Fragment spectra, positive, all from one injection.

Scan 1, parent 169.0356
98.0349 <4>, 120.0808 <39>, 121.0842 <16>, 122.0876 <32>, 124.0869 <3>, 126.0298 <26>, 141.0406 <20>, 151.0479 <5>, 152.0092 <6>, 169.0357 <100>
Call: [M+H]+ of C5H4N4O3, probably Uric acid, O=c1[nH]c(=O)c2[nH]c(O)nc2[nH]1. Eluted at 0.4 min.

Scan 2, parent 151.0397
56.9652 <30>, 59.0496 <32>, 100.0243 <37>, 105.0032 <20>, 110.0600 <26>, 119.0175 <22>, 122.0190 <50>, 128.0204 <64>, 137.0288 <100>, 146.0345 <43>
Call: Unknown. Eluted at 0.6 min.

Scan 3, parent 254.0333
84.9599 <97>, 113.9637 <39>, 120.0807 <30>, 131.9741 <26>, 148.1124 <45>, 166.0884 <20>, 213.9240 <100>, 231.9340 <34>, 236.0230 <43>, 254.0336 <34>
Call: Reads as inorganic or metal-containing ion. Eluted at 0.6 min.

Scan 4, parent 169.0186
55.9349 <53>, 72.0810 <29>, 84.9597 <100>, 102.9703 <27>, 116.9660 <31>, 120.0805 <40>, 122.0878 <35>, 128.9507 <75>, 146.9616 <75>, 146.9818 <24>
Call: Reads as inorganic or metal-containing ion. Eluted at 0.7 min.

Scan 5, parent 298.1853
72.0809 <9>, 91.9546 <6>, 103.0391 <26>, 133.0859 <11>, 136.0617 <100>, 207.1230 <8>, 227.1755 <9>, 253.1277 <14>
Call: Mass differences fit C2H7N to 253.1277. Small ions: 136.0617 C5H6N5+, 133.0859 C6H13O3+, 72.0809 C4H10N+. Eluted at 0.8 min.

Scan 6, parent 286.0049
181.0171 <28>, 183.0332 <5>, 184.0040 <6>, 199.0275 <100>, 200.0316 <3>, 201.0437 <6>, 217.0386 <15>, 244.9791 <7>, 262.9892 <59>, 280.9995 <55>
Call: Likely calcium adduct ion: CaC9H12NO5S+. Eluted at 2.2 min.

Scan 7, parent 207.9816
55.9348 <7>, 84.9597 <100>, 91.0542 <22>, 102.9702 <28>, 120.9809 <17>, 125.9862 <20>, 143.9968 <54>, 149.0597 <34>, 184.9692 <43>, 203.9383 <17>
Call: Reads as inorganic or metal-containing ion. Eluted at 2.2 min.

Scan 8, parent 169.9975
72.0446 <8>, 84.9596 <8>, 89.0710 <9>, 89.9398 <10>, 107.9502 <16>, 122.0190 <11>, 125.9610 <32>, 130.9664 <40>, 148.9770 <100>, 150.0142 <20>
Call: Reads as inorganic or metal-containing ion. Eluted at 2.8 min.

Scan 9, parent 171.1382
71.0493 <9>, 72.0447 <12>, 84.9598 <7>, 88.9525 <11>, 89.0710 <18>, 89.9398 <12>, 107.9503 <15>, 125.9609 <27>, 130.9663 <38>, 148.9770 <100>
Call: Ion formula probably C10H19O2+. The call may need more than this one scan. Some main peaks are unassigned, so the spectrum may be mixed. Eluted at 2.9 min.

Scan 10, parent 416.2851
89.0596 <100> = C4H9O2+, 133.0861 <68> = C6H13O3+, 177.1123 <26> = C8H17O4+, 213.1725 <6>, 237.1019 <10>, 295.7660 <7>, 371.2275 <46> = C16H35O9+ loss of C2H7N, 375.4620 <7>, 376.7056 <6>, 416.2805 <7> = C18H42NO9+ precursor
Call: Ion C18H42NO9+, likely [M+NH4]+ of C18H38O9; structure open. Class: Organooxygen compounds. Eluted at 3.4 min.
Candidates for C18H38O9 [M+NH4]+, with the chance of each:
- 3,6,9,12,15,18,21,24-octaoxahexacosan-1-ol, CCOCCOCCOCCOCCOCCOCCOCCOCCO (0.23)
- none of these (0.77)

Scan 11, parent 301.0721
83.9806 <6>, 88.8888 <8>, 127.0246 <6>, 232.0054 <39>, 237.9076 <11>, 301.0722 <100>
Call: [M+Na]+ of C12H14N4O2S, probably Sulfisomidine, Cc1cc(NS(=O)(=O)c2ccc(N)cc2)nc(C)n1. This scan alone may not settle the call. Eluted at 3.5 min.
Candidates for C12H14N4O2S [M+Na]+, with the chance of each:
- Sulfisomidine, Cc1cc(NS(=O)(=O)c2ccc(N)cc2)nc(C)n1 (0.72)
- none of these (0.28)

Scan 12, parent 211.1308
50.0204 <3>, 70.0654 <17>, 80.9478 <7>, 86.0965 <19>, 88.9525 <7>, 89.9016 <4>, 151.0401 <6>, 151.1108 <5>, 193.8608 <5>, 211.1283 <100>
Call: Mass differences fit C2H4O2 to 151.1108. Small ions: 86.0965 C5H12N+. Eluted at 3.6 min.

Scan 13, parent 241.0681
67.0876 <5>, 76.1085 <5>, 86.0853 <5>, 159.0652 <37> = C7H11O4+ loss of C2H3NaO2, 172.1035 <6>, 181.0471 <100> = C7H10NaO4+ loss of C2H4O2, 194.9434 <7>, 241.0686 <75> = C9H14NaO6+ precursor
Call: [M+Na]+ of C9H14O6, probably triacetin, CC(=O)OCC(COC(C)=O)OC(C)=O. Class: Glycerolipids. Eluted at 3.7 min.
Candidates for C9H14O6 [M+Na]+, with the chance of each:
- triacetin, CC(=O)OCC(COC(C)=O)OC(C)=O (0.89)
- none of these (0.11)

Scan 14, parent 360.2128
86.0966 <73> = C5H12N+, 171.7976 <6>, 201.1234 <100> = C9H17N2O3+, 229.1191 <9> = C10H17N2O4+, 231.9941 <6>, 273.1216 <10> = C12H19NO6+•, 299.3730 <6>, 348.6539 <6>
Call: [M+H]+ of C16H29N3O6; a weak lead is Asp-Leu-Ile, CCC(C)C(NC(=O)C(CC(C)C)NC(=O)C(N)CC(=O)O)C(=O)O or something close to it. Eluted at 3.8 min.

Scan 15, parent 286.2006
60.0813 <8> = C3H10N+, 85.0285 <100> = C4H5O2+, 227.1282 <11> = C12H19O4+ loss of C3H9N, 240.9099 <20>, 286.2011 <50> = C15H28NO4+ precursor
Call: Ion formula probably C15H28NO4+. Class: Fatty Acyls. Eluted at 4.1 min.

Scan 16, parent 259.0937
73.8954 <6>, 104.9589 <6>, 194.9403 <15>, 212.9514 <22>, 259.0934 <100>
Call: Ion formula C13H16NaO4+; adduct and structure open. Another ion of the same compound would help confirm this. Eluted at 4.8 min.

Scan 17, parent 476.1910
69.0702 <14> = C5H9+, 84.0810 <8> = C5H10N+, 86.0966 <24> = C5H12N+, 112.0756 <84> = C6H10NO+, 169.0649 <13> = C12H9O+, 173.0596 <7> = C11H9O2+, 187.0756 <26> = C12H11O2+, 197.0593 <9> = C13H9O2+, 215.0702 <100> = C13H11O3+, 300.1590 <87> = C18H22NO3+
Call: Ion C24H30NO9+, likely [M+H]+ of C24H29NO9; structure open. Eluted at 5.0 min.

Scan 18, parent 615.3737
95.0854 <7> = C7H11+, 129.0911 <26> = C7H13O2+, 141.0181 <6> = C6H5O4+, 253.1954 <7> = C19H25+, 323.2738 <9> = C24H35+, 349.2872 <17>, 367.3018 <8>, 385.3098 <100> = C26H41O2+, 386.3131 <8>, 403.3216 <18> = C26H43O3+
Call: Ion C32H55O11+, likely [M+H]+ of C32H54O11; structure open. Class: Steroids and steroid derivatives. Eluted at 5.5 min.

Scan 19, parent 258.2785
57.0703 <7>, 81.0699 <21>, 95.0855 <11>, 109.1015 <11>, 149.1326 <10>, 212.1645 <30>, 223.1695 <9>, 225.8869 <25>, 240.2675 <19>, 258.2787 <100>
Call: Ion formula C16H36NO+; adduct and structure open. This scan alone may not settle the call. Eluted at 6.0 min.

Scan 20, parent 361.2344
85.0285 <10> = C4H5O2+, 139.0366 <30> = C5H8NaO3+, 139.9440 <5>, 221.8825 <6>, 237.2683 <6>, 240.8932 <6>, 266.9470 <6>, 361.2348 <100> = C20H34NaO4+ precursor
Call: Ion formula probably C20H34NaO4+. Eluted at 6.2 min.

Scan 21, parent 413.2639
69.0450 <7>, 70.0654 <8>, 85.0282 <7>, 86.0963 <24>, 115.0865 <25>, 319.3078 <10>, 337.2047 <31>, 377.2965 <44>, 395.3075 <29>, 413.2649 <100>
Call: Small ions: 115.0865 C5H11N2O+, 86.0963 C5H12N+, 85.0282 C4H5O2+, 70.0654 C4H8N+, 69.0450 C3H5N2+. Eluted at 6.4 min.

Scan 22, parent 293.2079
81.0702 <7> = C6H9+, 108.0280 <7>, 293.2068 <100> = C16H30NaO3+ precursor
Call: Ion formula probably C16H30NaO3+. Another ion of the same compound would help confirm this. Eluted at 6.4 min.

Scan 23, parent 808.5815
70.0654 <6> = C4H8N+, 81.0699 <8> = C6H9+, 86.0964 <53> = C5H12N+, 95.0854 <6> = C7H11+, 104.1068 <5> = C5H14NO+, 129.1021 <5>, 146.9815 <100> = C2H5NaO4P+, 184.0730 <24>, 340.3374 <5>, 625.5175 <29>
Call: Ion C44H84NNaO8P+, likely [M+Na]+ of C44H84NO8P; structure open. Class: Glycerophospholipids. Eluted at 6.6 min.

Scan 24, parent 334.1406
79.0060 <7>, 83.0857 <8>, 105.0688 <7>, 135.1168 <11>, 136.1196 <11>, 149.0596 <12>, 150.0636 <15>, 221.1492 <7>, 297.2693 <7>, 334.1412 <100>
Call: Ion formula C19H21NNaO3+; adduct and structure open. Another ion of the same compound would help confirm this. Eluted at 6.7 min.

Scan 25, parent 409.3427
81.0697 <9> = C6H9+, 84.0808 <100> = C5H10N+, 95.0854 <11> = C7H11+, 135.1165 <7> = C10H15+, 138.9130 <7>, 346.3115 <7> = C23H40NO+ loss of CH5NO2, 352.9801 <14>, 357.2795 <34>, 374.3057 <22> = C24H40NO2+ loss of H2O + NH3, 409.3402 <28> = C24H45N2O3+ precursor
Call: Likely the lipid FA 18:2 amide of lysine (C24H44N2O3, [M+H]+). Eluted at 6.7 min.

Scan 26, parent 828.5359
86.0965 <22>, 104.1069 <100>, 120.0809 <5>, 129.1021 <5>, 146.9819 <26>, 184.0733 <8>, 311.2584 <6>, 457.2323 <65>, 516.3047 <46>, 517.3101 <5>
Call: Small ions: 120.0809 C8H10N+, 104.1069 C5H14NO+, 86.0965 C5H12N+. Eluted at 6.8 min.

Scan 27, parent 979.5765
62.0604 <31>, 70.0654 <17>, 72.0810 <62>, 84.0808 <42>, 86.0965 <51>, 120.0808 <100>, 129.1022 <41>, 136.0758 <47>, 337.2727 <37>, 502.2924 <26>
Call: Small ions: 136.0758 C8H10NO+, 129.1022 C6H13N2O+, 120.0808 C8H10N+, 86.0965 C5H12N+, 84.0808 C5H10N+, 72.0810 C4H10N+, 70.0654 C4H8N+, 62.0604 C2H8NO+. Eluted at 7.0 min.

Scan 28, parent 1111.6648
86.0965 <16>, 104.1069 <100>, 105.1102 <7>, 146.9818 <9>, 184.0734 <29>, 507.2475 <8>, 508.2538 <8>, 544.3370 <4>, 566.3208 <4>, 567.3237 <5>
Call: Small ions: 104.1069 C5H14NO+, 86.0965 C5H12N+. Eluted at 7.0 min.

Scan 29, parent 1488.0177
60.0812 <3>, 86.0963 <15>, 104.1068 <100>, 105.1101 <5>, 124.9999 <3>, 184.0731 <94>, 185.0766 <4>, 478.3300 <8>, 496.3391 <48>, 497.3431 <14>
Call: Small ions: 104.1068 C5H14NO+, 86.0963 C5H12N+. Eluted at 7.2 min.

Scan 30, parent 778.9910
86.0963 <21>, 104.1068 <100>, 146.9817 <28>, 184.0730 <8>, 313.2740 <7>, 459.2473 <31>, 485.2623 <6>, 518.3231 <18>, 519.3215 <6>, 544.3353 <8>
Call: Small ions: 104.1068 C5H14NO+, 86.0963 C5H12N+. Eluted at 7.3 min.

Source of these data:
Organism: Homo sapiens
Mass spectrometer: Q Exactive
Material: serum (NIST SRM 1950)
Method: Kinetex 1.3 um C18
Extract: 80% ethanol
Dose: dilution factor 1
Study: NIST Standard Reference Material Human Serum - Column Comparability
